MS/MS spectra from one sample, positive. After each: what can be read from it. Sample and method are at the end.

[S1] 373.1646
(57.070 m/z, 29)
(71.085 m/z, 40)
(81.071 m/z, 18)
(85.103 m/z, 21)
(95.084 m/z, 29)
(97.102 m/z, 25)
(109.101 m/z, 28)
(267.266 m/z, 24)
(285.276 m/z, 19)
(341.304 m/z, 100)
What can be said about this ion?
Low-mass fragments fit 109.101 C8H13+, 97.102 C7H13+, 71.085 C5H11+, 57.070 C4H9+. Eluted at 10.9 min.

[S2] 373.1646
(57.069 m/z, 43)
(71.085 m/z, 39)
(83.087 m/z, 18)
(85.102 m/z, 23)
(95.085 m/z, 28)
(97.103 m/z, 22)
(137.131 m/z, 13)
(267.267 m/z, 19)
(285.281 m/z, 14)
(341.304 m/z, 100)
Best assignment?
Low-mass fragments fit 95.085 C7H11+, 85.102 C6H13+, 71.085 C5H11+, 57.069 C4H9+. Eluted at 10.9 min.

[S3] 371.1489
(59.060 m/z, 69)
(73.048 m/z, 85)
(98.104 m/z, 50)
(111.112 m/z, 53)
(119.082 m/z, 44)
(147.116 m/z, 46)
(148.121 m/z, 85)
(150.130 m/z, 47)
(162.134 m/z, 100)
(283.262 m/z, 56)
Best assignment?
Low-mass fragments fit 147.116 C11H15+, 59.060 C2H7N2+. Eluted at 11.0 min.

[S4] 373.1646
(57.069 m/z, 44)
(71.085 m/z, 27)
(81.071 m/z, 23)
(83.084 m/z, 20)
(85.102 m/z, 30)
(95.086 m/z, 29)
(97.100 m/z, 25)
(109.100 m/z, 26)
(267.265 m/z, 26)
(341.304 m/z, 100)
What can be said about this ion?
Low-mass fragments fit 109.100 C8H13+, 97.100 C7H13+, 95.086 C7H11+, 85.102 C6H13+, 83.084 C6H11+, 71.085 C5H11+. Eluted at 11.0 min.

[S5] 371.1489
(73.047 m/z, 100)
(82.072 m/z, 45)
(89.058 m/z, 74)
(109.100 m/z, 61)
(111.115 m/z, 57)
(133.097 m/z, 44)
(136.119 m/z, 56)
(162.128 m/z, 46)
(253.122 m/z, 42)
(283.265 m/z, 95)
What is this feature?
Low-mass fragments fit 162.128 C11H16N+. Eluted at 11.0 min.

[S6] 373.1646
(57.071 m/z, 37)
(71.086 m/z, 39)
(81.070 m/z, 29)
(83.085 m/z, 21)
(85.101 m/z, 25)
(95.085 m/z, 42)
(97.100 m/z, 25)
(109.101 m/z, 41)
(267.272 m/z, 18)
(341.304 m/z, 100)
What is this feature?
Low-mass fragments fit 109.101 C8H13+, 97.100 C7H13+, 95.085 C7H11+, 85.101 C6H13+, 83.085 C6H11+, 81.070 C6H9+, 71.086 C5H11+, 57.071 C4H9+. Eluted at 11.0 min.

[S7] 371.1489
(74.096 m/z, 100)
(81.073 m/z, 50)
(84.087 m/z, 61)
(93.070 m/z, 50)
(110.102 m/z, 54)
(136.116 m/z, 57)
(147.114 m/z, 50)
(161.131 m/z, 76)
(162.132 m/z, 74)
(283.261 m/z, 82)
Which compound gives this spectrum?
Low-mass fragments fit 93.070 C7H9+, 74.096 C4H12N+. Eluted at 11.1 min.

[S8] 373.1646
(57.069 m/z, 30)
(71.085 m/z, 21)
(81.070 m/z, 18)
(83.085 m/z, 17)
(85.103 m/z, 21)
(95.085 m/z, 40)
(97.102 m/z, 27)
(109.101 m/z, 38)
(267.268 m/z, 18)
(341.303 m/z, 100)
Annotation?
Low-mass fragments fit 109.101 C8H13+, 95.085 C7H11+, 83.085 C6H11+, 81.070 C6H9+, 71.085 C5H11+, 57.069 C4H9+. Eluted at 11.1 min.

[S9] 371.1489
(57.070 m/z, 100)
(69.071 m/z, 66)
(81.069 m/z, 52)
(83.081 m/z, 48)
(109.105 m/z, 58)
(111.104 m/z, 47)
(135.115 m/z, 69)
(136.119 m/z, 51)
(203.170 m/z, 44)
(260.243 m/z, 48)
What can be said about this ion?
Low-mass fragments fit 81.069 C6H9+, 57.070 C4H9+. Eluted at 11.2 min.

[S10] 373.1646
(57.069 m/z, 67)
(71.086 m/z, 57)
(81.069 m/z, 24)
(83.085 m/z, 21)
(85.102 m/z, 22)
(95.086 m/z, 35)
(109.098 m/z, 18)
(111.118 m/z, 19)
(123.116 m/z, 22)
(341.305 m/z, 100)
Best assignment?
Low-mass fragments fit 123.116 C9H15+, 95.086 C7H11+, 83.085 C6H11+, 81.069 C6H9+, 71.086 C5H11+, 57.069 C4H9+. Eluted at 11.2 min.

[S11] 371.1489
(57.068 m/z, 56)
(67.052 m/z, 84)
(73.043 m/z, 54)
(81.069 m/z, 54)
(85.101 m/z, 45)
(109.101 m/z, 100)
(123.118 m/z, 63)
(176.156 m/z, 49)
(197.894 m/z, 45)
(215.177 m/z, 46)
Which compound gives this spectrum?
Ion formula probably C21H23O6+. Some main peaks are unassigned, so the spectrum may be mixed. Eluted at 11.3 min.

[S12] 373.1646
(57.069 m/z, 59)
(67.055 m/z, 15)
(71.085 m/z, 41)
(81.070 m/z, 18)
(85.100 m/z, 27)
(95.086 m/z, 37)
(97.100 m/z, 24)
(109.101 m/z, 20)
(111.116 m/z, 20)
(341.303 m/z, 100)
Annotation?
Low-mass fragments fit 111.116 C8H15+, 109.101 C8H13+, 97.100 C7H13+, 95.086 C7H11+, 85.100 C6H13+, 81.070 C6H9+, 71.085 C5H11+, 67.055 C5H7+, 57.069 C4H9+. Eluted at 11.3 min.

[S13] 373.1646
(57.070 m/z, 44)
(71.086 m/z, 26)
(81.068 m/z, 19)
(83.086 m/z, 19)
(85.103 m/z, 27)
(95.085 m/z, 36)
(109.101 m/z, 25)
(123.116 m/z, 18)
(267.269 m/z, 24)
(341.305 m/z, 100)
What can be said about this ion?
Low-mass fragments fit 123.116 C9H15+, 109.101 C8H13+, 95.085 C7H11+, 71.086 C5H11+, 57.070 C4H9+. Eluted at 11.3 min.

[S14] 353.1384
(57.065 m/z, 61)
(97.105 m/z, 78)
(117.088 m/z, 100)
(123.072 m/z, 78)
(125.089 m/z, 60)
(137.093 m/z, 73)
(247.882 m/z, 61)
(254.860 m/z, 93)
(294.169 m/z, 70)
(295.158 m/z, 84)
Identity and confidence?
Ion formula probably C21H21O5+. Some main peaks are unassigned, so the spectrum may be mixed. Eluted at 11.4 min.

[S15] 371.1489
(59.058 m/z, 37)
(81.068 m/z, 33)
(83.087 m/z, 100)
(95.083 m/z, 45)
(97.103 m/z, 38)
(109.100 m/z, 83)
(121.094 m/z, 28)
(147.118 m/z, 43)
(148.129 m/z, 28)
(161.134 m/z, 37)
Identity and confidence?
Low-mass fragments fit 109.100 C8H13+. Eluted at 11.4 min.

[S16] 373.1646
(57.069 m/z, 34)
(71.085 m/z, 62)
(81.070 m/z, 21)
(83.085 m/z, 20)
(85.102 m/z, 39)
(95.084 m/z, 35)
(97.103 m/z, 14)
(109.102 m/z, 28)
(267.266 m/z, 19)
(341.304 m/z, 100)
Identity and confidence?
Low-mass fragments fit 95.084 C7H11+, 85.102 C6H13+, 83.085 C6H11+, 81.070 C6H9+, 71.085 C5H11+, 57.069 C4H9+. Eluted at 11.4 min.

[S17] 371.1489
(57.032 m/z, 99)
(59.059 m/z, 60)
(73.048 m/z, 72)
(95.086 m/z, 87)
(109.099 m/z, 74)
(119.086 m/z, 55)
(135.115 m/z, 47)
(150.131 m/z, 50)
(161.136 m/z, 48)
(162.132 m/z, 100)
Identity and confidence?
Low-mass fragments fit 119.086 C9H11+, 95.086 C7H11+, 59.059 C2H7N2+, 57.032 C3H5O+. Eluted at 11.4 min.

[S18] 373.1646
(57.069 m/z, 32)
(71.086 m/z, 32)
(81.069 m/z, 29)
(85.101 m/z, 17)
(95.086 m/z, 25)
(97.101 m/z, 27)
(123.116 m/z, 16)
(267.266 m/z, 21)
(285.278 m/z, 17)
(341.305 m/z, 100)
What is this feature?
Low-mass fragments fit 123.116 C9H15+, 97.101 C7H13+, 85.101 C6H13+, 81.069 C6H9+, 71.086 C5H11+, 57.069 C4H9+. Eluted at 11.5 min.

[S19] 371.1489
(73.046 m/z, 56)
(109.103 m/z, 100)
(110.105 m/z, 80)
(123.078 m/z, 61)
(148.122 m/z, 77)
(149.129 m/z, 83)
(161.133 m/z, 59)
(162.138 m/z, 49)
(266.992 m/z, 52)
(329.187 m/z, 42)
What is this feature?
Low-mass fragments fit 161.133 C12H17+. Eluted at 11.5 min.

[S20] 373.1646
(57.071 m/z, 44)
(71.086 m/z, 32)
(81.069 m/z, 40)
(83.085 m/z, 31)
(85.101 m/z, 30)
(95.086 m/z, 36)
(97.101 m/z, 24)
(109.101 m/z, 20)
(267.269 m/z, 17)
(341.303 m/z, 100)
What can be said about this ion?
Low-mass fragments fit 109.101 C8H13+, 97.101 C7H13+, 95.086 C7H11+, 85.101 C6H13+, 83.085 C6H11+, 81.069 C6H9+, 71.086 C5H11+. Eluted at 11.5 min.

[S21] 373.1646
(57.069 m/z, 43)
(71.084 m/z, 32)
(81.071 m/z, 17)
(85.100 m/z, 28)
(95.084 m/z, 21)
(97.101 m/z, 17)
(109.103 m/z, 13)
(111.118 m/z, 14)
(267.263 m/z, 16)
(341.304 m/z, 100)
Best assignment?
Low-mass fragments fit 97.101 C7H13+, 85.100 C6H13+, 57.069 C4H9+. Eluted at 11.6 min.

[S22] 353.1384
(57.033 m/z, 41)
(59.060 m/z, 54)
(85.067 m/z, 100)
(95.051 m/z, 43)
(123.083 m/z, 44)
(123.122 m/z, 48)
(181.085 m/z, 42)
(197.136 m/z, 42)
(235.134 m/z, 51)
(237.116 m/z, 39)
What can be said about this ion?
Low-mass fragments fit 59.060 C2H7N2+, 57.033 C3H5O+. Eluted at 11.6 min.

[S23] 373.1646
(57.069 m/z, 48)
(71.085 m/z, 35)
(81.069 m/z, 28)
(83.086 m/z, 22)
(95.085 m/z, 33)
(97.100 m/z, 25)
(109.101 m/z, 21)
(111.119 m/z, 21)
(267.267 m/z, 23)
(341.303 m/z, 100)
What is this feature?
Low-mass fragments fit 109.101 C8H13+, 97.100 C7H13+, 95.085 C7H11+, 83.086 C6H11+, 81.069 C6H9+, 71.085 C5H11+, 57.069 C4H9+. Eluted at 11.6 min.

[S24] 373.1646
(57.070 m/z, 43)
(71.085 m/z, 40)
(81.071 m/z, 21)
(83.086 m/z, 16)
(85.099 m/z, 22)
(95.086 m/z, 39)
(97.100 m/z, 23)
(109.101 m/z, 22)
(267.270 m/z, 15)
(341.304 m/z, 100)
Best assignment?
Low-mass fragments fit 109.101 C8H13+, 95.086 C7H11+, 83.086 C6H11+, 71.085 C5H11+, 57.070 C4H9+. Eluted at 11.7 min.

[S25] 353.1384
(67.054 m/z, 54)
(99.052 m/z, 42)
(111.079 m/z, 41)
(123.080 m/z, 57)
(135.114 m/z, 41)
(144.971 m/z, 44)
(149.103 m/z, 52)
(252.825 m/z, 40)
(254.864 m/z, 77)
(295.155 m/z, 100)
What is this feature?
Low-mass fragments fit 67.054 C5H7+. Eluted at 11.7 min.

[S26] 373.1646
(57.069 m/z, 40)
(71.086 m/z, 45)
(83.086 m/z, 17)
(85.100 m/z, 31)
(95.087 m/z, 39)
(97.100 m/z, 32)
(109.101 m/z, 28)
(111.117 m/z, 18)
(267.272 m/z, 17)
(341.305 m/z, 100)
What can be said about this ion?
Low-mass fragments fit 111.117 C8H15+, 109.101 C8H13+, 97.100 C7H13+, 83.086 C6H11+, 71.086 C5H11+, 57.069 C4H9+. Eluted at 11.7 min.

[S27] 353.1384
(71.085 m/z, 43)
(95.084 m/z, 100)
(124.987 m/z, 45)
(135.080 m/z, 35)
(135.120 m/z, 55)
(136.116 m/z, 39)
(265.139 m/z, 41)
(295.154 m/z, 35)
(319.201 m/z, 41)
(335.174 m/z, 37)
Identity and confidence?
Low-mass fragments fit 135.080 C9H11O+, 71.085 C5H11+. Eluted at 11.8 min.

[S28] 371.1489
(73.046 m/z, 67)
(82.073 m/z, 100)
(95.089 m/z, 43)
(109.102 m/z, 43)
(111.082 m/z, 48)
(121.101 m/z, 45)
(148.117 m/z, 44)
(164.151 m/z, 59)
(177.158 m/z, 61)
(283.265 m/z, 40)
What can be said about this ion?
Low-mass fragments fit 121.101 C9H13+, 109.102 C8H13+. Eluted at 11.8 min.

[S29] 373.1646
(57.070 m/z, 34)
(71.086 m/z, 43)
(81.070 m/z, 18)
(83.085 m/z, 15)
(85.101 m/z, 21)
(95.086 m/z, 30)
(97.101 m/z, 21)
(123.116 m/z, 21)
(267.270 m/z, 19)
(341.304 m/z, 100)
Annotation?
Low-mass fragments fit 123.116 C9H15+, 97.101 C7H13+, 95.086 C7H11+, 85.101 C6H13+, 83.085 C6H11+, 81.070 C6H9+, 71.086 C5H11+, 57.070 C4H9+. Eluted at 11.8 min.

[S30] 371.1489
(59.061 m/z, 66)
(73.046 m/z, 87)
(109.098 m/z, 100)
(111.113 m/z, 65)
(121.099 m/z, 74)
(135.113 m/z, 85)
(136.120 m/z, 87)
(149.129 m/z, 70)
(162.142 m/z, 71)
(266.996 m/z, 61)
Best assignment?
Low-mass fragments fit 59.061 C2H7N2+. Eluted at 11.8 min.

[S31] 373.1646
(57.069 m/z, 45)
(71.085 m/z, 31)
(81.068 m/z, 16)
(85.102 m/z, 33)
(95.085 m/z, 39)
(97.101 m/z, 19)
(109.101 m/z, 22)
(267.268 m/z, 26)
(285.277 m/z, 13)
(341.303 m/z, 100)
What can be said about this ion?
Low-mass fragments fit 109.101 C8H13+, 97.101 C7H13+, 95.085 C7H11+, 85.102 C6H13+, 71.085 C5H11+, 57.069 C4H9+. Eluted at 11.9 min.

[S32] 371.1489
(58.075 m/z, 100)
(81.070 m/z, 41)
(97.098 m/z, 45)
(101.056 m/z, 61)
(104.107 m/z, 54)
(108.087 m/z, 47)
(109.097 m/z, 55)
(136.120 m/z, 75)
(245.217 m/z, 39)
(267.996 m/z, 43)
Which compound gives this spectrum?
Low-mass fragments fit 104.107 C5H14NO+, 81.070 C6H9+. Possible markers: 104.107 (choline). Eluted at 11.9 min.

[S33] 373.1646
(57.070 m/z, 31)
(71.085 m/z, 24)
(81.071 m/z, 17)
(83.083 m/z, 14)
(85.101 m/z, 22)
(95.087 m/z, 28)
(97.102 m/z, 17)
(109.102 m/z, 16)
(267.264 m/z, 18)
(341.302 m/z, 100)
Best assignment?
Low-mass fragments fit 85.101 C6H13+, 71.085 C5H11+, 57.070 C4H9+. Eluted at 11.9 min.

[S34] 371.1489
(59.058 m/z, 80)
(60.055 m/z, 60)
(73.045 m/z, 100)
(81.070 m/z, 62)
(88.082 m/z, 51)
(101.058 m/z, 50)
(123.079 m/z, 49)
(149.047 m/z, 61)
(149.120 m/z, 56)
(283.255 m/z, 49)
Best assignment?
Low-mass fragments fit 81.070 C6H9+. Eluted at 12.0 min.

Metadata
Organism: Homo sapiens
MS platform: 6520 Quadrupole Time-of-Flight LC/MS
Study design: In vitro metabolism of curcumin by human liver microsomes, analysed by LC-MS to detect curcumin metabolites.
Preparation in this study: Curcumin incubated with human liver microsomes in vitro; analysed by LC-QTOF MS on an Agilent 6520.
Material: human liver microsomes
Treatment: curcumin
Setting: in vitro incubation
Data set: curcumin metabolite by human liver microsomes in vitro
